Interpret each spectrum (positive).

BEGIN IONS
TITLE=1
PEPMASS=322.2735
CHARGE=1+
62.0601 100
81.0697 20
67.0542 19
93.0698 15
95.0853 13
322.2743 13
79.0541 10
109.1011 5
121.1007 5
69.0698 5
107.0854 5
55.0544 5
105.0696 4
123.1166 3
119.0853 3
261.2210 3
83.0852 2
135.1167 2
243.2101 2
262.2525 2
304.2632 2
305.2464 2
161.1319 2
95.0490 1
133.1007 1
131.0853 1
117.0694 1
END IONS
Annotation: Tentatively the lipid NAE 18:3 (C20H35NO2, [M+H]+). Confidence 0.97. Observed at 7.6 min.
Peak assignments: 55.0544 C4H7+; 62.0601 C2H8NO+; 67.0542 C5H7+; 69.0698 C5H9+; 79.0541 C6H7+; 81.0697 C6H9+; 93.0698 C7H9+; 95.0853 C7H11+; 105.0696 C8H9+; 107.0854 C8H11+; 109.1011 C8H13+; 121.1007 C9H13+; 322.2743 C20H36NO2+ precursor

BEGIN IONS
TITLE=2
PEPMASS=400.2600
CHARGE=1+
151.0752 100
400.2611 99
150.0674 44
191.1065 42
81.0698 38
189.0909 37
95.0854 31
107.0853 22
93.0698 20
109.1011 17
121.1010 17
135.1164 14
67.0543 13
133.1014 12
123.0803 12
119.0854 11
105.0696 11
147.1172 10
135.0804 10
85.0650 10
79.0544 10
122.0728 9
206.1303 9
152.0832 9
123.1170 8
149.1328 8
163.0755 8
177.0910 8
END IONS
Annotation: Candidate ion formulas, none certain: C21H39NO4P+ (100% of fragment height); C23H34N3O3+ (100% of fragment height). The first would be C21H38NO4P as [M+H]+. Under C21H39NO4P+: peaks explained: 149.1328 C11H17+, 147.1172 C11H15+, 135.1164 C10H15+, 135.0804 C9H11O+, 133.1014 C10H13+, 123.1170 C9H15+, 123.0803 C8H11O+, 121.1010 C9H13+, 119.0854 C9H11+, 109.1011 C8H13+, 107.0853 C8H11+, 105.0696 C8H9+, 95.0854 C7H11+, 93.0698 C7H9+, 85.0650 C5H9O+, 81.0698 C6H9+, 79.0544 C6H7+, 67.0543 C5H7+. Observed at 7.7 min.

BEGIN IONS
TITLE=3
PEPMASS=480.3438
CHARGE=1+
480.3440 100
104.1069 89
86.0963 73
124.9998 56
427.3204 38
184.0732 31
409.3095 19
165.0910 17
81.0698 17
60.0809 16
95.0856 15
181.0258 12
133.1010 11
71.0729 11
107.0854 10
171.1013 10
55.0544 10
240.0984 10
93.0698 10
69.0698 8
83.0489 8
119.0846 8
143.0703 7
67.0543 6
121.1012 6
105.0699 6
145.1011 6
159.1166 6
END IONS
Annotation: C24H51NO6P+; most likely C24H50NO6P as [M+H]+. No structure assigned. Confidence 0.92. Observed at 7.7 min.
Peak assignments: 55.0544 C4H7+; 60.0809 C3H10N+; 67.0543 C5H7+; 69.0698 C5H9+; 81.0698 C6H9+; 83.0489 C5H7O+; 86.0963 C5H12N+; 93.0698 C7H9+; 95.0856 C7H11+; 104.1069 C5H14NO+; 105.0699 C8H9+; 107.0854 C8H11+; 119.0846 C9H11+; 121.1012 C9H13+; 124.9998 C2H6O4P+; 133.1010 C10H13+; 143.0703 C7H11O3+; 145.1011 C11H13+; 159.1166 C12H15+; 165.0910 C10H13O2+; 171.1013 C9H15O3+; 181.0258 C5H10O5P+; 184.0732 C5H15NO4P+; 240.0984 C8H19NO5P+; 480.3440 C24H51NO6P+ precursor

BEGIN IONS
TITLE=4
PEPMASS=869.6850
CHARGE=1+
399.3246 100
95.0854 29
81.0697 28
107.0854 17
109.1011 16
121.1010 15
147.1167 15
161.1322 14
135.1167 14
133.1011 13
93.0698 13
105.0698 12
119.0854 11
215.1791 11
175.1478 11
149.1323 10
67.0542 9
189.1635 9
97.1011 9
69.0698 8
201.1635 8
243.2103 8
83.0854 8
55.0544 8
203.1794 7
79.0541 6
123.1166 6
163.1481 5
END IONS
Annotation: Ion formula probably C54H93O8+. Class: Steroids and steroid derivatives. Confidence 0.86. Observed at 7.7 min.
Ranked candidates for C27H46O4 [2M+H]+: 3beta,7beta-Dihydroxy-5beta-cholestan-26-oic acid, CC(CCCC(C)C1CCC2C3C(O)CC4CC(O)CCC4(C)C3CCC12C)C(=O)O: 0.30; none of these: 0.70
Peak assignments: 55.0544 C4H7+; 67.0542 C5H7+; 69.0698 C5H9+; 79.0541 C6H7+; 81.0697 C6H9+; 83.0854 C6H11+; 93.0698 C7H9+; 95.0854 C7H11+; 97.1011 C7H13+; 105.0698 C8H9+; 107.0854 C8H11+; 109.1011 C8H13+; 119.0854 C9H11+; 121.1010 C9H13+; 123.1166 C9H15+; 133.1011 C10H13+; 135.1167 C10H15+; 147.1167 C11H15+; 149.1323 C11H17+; 161.1322 C12H17+; 163.1481 C12H19+; 175.1478 C13H19+; 189.1635 C14H21+; 201.1635 C15H21+; 203.1794 C15H23+; 215.1791 C16H23+; 243.2103 C18H27+; 399.3246 C27H43O2+

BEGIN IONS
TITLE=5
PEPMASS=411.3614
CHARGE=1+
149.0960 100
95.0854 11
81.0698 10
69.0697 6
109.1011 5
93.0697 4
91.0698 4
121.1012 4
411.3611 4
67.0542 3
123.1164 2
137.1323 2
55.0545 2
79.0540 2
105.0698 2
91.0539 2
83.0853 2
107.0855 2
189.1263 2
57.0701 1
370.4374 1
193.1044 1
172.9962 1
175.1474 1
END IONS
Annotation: C29H47O+; most likely C29H46O as [M+H]+. No structure assigned. Confidence 0.83. Observed at 7.7 min.
Ranked candidates for C29H46O [M+H]+: CC(C)=CCCC(C)CCCC(C)=CCCC1(C)CCc2cc(C)c(C)c(C)c2O1: 0.13; CC(C)=CCCC(C)=CCCC(C)CCCC1(C)CCc2c(C)cc(C)c(C)c2O1 (in silico): 0.07; none of these: 0.80
Peak assignments: 69.0697 C5H9+; 81.0698 C6H9+; 93.0697 C7H9+; 95.0854 C7H11+; 109.1011 C8H13+; 149.0960 C10H13O+; 411.3611 C29H47O+ precursor

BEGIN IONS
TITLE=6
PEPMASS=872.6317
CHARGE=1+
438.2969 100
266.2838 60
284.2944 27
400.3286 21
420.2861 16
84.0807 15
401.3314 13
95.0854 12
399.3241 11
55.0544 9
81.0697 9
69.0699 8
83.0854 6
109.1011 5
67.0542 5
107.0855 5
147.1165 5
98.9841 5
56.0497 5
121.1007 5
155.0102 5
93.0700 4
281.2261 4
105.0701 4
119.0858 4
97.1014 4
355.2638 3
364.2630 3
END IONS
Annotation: Fragments with one fitting formula: 147.1165 C11H15+, 109.1011 C8H13+, 107.0855 C8H11+, 95.0854 C7H11+, 84.0807 C5H10N+, 83.0854 C6H11+, 81.0697 C6H9+, 69.0699 C5H9+, 67.0542 C5H7+, 56.0497 C3H6N+, 55.0544 C4H7+. Commonly read as 84.0807 (lysine or pipecolate immonium), though other structures fit. Observed at 7.7 min.

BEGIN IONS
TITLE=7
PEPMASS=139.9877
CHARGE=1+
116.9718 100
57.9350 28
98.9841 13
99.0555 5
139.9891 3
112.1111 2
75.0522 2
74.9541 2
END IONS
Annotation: Likely inorganic or metal-containing ion. A better scan would help confirm this. Confidence 0.78. Observed at 7.7 min.

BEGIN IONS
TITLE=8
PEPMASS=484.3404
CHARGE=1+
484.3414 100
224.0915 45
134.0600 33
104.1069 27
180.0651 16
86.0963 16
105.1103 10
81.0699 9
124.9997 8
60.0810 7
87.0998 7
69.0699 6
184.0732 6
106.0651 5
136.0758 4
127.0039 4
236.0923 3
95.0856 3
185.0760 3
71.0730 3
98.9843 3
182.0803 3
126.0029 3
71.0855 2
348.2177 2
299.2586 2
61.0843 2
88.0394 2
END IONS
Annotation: C23H51NO7P+; most likely C23H50NO7P as [M+H]+. No structure assigned. A better scan would help confirm this. Confidence 0.70. Observed at 7.7 min.
Peak assignments: 60.0810 C3H10N+; 69.0699 C5H9+; 71.0855 C5H11+; 81.0699 C6H9+; 86.0963 C5H12N+; 88.0394 C3H6NO2+; 95.0856 C7H11+; 98.9843 H4O4P+; 104.1069 C5H14NO+; 106.0651 C7H8N+; 124.9997 C2H6O4P+; 134.0600 C8H8NO+; 136.0758 C8H10NO+; 180.0651 C9H10NO3+; 182.0803 C9H12NO3+; 184.0732 C5H15NO4P+; 299.2586 C18H35O3+ loss of C5H16NO4P; 484.3414 C23H51NO7P+ precursor

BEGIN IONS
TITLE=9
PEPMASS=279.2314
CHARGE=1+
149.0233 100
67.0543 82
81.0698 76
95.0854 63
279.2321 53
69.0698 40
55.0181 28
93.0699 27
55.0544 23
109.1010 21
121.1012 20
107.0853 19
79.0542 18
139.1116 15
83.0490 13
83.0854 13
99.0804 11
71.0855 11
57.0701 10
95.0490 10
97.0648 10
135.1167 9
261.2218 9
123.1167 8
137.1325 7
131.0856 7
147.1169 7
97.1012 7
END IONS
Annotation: The ion is C18H31O2+. Class: Fatty Acyls. Confidence 1.00. Observed at 7.7 min.
Peak assignments: 55.0181 C3H3O+; 55.0544 C4H7+; 57.0701 C4H9+; 67.0543 C5H7+; 69.0698 C5H9+; 71.0855 C5H11+; 79.0542 C6H7+; 81.0698 C6H9+ loss of C12H22O2; 83.0490 C5H7O+ loss of C13H24O; 83.0854 C6H11+ loss of C12H20O2; 93.0699 C7H9+ loss of C11H22O2; 95.0490 C6H7O+ loss of C12H24O; 95.0854 C7H11+ loss of C11H20O2; 97.0648 C6H9O+ loss of C12H22O; 97.1012 C7H13+ loss of C11H18O2; 99.0804 C6H11O+ loss of C12H20O; 107.0853 C8H11+ loss of C10H20O2; 109.1010 C8H13+ loss of C10H18O2; 121.1012 C9H13+ loss of C9H18O2; 123.1167 C9H15+ loss of C9H16O2; 131.0856 C10H11+ loss of C8H20O2; 135.1167 C10H15+ loss of C8H16O2; 137.1325 C10H17+ loss of C8H14O2; 139.1116 C9H15O+ loss of C9H16O; 147.1169 C11H15+ loss of C7H16O2; 261.2218 C18H29O+ loss of H2O; 279.2321 C18H31O2+ precursor

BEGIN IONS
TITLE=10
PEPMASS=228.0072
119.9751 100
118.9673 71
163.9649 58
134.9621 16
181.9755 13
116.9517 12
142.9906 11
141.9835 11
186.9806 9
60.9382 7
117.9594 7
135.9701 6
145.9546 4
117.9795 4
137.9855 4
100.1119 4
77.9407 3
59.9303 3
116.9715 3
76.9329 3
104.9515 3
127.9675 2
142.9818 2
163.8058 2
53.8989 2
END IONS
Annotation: Likely inorganic or metal-containing ion. Confidence 0.80. Observed at 7.8 min.

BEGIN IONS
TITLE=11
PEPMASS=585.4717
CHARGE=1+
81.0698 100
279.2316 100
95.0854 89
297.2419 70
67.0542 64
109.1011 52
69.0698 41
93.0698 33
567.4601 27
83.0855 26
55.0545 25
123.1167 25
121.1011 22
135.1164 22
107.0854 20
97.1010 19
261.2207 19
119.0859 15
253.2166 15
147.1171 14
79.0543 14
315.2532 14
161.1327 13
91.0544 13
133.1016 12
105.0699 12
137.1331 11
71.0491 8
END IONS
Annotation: Ion formula probably C34H65O7+. Observed at 7.8 min.
Peak assignments: 55.0545 C4H7+; 67.0542 C5H7+; 69.0698 C5H9+; 71.0491 C4H7O+; 79.0543 C6H7+; 81.0698 C6H9+; 83.0855 C6H11+; 91.0544 C7H7+; 93.0698 C7H9+; 95.0854 C7H11+; 97.1010 C7H13+; 105.0699 C8H9+; 107.0854 C8H11+; 109.1011 C8H13+; 119.0859 C9H11+; 121.1011 C9H13+; 123.1167 C9H15+; 133.1016 C10H13+; 135.1164 C10H15+; 137.1331 C10H17+; 147.1171 C11H15+; 161.1327 C12H17+; 253.2166 C16H29O2+; 261.2207 C18H29O+; 279.2316 C18H31O2+; 297.2419 C18H33O3+; 315.2532 C18H35O4+; 567.4601 C34H63O6+ loss of H2O

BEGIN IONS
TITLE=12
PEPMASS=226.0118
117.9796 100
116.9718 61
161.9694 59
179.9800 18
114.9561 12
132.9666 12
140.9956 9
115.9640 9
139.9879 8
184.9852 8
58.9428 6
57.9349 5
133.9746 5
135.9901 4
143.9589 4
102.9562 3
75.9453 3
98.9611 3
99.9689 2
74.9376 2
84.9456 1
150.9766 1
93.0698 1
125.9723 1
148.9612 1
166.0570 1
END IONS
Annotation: Likely inorganic or metal-containing ion. Confidence 0.80. Observed at 7.8 min.

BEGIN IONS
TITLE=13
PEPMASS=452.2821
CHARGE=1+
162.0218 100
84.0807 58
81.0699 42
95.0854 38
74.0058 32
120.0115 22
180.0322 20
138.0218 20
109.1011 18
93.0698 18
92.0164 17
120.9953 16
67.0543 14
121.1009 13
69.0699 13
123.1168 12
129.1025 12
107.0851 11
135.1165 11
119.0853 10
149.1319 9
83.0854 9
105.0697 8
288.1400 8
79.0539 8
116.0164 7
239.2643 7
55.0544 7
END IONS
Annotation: Tentatively CC(=O)NC(CS(=O)CC=C(C)CCC=C(C)CCC=C(C)CCC=C(C)C)C(=O)O (C25H41NO4S, [M+H]+). Confidence 0.51. Observed at 7.9 min.
Ranked candidates for C25H41NO4S [M+H]+: CC(=O)NC(CS(=O)CC=C(C)CCC=C(C)CCC=C(C)CCC=C(C)C)C(=O)O: 0.51; none of these: 0.49
Peak assignments: 55.0544 C4H7+; 67.0543 C5H7+; 69.0699 C5H9+; 74.0058 C2H4NS+; 79.0539 C6H7+; 81.0699 C6H9+; 83.0854 C6H11+; 84.0807 C5H10N+; 92.0164 C2H6NOS+; 93.0698 C7H9+; 95.0854 C7H11+; 105.0697 C8H9+; 107.0851 C8H11+; 109.1011 C8H13+; 116.0164 C4H6NOS+; 119.0853 C9H11+; 120.0115 C3H6NO2S+; 120.9953 C3H5O3S+; 121.1009 C9H13+; 123.1168 C9H15+; 135.1165 C10H15+; 138.0218 C3H8NO3S+; 149.1319 C11H17+; 162.0218 C5H8NO3S+; 180.0322 C5H10NO4S+

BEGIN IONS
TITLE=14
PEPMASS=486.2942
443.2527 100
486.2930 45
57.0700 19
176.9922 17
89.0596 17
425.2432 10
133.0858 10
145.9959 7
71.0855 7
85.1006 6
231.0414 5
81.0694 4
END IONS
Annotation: Likely the lipid LPE O-18:2 (C23H46NO6P, [M+Na]+). Confidence 0.79. Observed at 7.9 min.
Peak assignments: 57.0700 C4H9+; 71.0855 C5H11+; 81.0694 C6H9+; 85.1006 C6H13+; 176.9922 C3H7NaO5P+; 425.2432 C21H39NaO5P+ loss of C2H7NO; 443.2527 C21H41NaO6P+ loss of C2H5N; 486.2930 C23H46NNaO6P+ precursor

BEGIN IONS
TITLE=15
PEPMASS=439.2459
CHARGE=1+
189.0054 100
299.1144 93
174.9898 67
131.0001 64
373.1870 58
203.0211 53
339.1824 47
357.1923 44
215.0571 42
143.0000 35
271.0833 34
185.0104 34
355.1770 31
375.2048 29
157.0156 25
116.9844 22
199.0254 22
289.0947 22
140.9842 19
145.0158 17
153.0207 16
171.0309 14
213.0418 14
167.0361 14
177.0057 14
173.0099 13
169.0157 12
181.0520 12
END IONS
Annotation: Ion formula probably C20H40O8P+. A better scan would help confirm this. Much of the strong signal is not assigned to this ion. Observed at 7.9 min.

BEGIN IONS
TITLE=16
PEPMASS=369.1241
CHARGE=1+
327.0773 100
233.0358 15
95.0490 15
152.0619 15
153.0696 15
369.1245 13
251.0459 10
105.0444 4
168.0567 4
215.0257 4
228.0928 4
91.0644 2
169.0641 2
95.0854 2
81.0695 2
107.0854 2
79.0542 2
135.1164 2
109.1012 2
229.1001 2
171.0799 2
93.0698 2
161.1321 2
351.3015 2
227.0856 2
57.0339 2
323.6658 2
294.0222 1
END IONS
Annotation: [M+H]+ of C21H21O4P; a weak lead is diphenyl (4-propan-2-ylphenyl) phosphate, CC(C)c1ccc(OP(=O)(Oc2ccccc2)Oc2ccccc2)cc1 or something close to it. Class: Organic phosphoric acids and derivatives. Confidence 0.51. Observed at 7.9 min.
Ranked candidates for C21H21O4P [M+H]+: 2-Isopropylphenyl diphenyl phosphate, CC(C)c1ccccc1OP(=O)(Oc1ccccc1)Oc1ccccc1: 0.30; diphenyl (4-propan-2-ylphenyl) phosphate, CC(C)c1ccc(OP(=O)(Oc2ccccc2)Oc2ccccc2)cc1: 0.19; diphenyl (3-propan-2-ylphenyl) phosphate, CC(C)c1cccc(OP(=O)(Oc2ccccc2)Oc2ccccc2)c1: 0.03; none of these: 0.48
Peak assignments: 95.0490 C6H7O+; 152.0619 C12H8+•; 153.0696 C12H9+; 233.0358 C12H10O3P+ loss of C9H12O; 251.0459 C12H12O4P+ loss of C9H10; 327.0773 C18H16O4P+ loss of C3H6; 369.1245 C21H22O4P+ precursor

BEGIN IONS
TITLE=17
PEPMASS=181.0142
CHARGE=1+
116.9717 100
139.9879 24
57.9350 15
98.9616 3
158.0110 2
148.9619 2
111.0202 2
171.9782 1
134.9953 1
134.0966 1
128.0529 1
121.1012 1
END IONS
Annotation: Likely inorganic or metal-containing ion. Confidence 0.80. Observed at 7.9 min.

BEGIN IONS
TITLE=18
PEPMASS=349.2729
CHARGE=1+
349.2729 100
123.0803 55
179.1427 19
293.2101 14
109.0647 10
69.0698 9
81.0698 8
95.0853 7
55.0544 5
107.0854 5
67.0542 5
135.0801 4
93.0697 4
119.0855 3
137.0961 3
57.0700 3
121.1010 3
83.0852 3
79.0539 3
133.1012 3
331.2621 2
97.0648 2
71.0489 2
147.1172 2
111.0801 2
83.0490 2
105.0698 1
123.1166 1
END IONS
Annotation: [M+H]+ of C22H36O3; a weak lead is 12,15-Epoxy-13,14-dimethyleicosa-10,12,14-trienoic acid, CCCCCc1oc(C=CCCCCCCCCC(=O)O)c(C)c1C or something close to it. Confidence 0.53. Observed at 7.9 min.
Ranked candidates for C22H36O3 [M+H]+: 12,15-Epoxy-13,14-dimethyleicosa-10,12,14-trienoic acid, CCCCCc1oc(C=CCCCCCCCCC(=O)O)c(C)c1C: 0.53; none of these: 0.47
Peak assignments: 55.0544 C4H7+; 57.0700 C4H9+; 67.0542 C5H7+; 69.0698 C5H9+; 79.0539 C6H7+; 81.0698 C6H9+; 83.0852 C6H11+; 93.0697 C7H9+; 95.0853 C7H11+; 97.0648 C6H9O+; 107.0854 C8H11+; 109.0647 C7H9O+; 119.0855 C9H11+; 121.1010 C9H13+; 123.0803 C8H11O+; 133.1012 C10H13+; 135.0801 C9H11O+; 137.0961 C9H13O+; 179.1427 C12H19O+ loss of C10H18O2; 293.2101 C18H29O3+ loss of C4H8; 331.2621 C22H35O2+ loss of H2O; 349.2729 C22H37O3+ precursor

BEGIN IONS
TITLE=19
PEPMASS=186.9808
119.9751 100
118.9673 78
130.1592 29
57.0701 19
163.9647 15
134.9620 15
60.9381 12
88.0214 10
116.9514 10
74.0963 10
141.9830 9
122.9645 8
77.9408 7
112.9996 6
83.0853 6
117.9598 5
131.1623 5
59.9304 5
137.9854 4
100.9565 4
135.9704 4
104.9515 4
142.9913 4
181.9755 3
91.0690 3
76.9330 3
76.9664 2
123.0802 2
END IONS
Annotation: Likely inorganic or metal-containing ion. Confidence 0.80. Observed at 8.0 min.

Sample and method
Source: Mus musculus
Acquired on: Q Exactive
Material: cecum
Extract: 70% methanol
Project: BAAT knockout mouse metabolome
Tags: Mouse, bile acid, BAAT
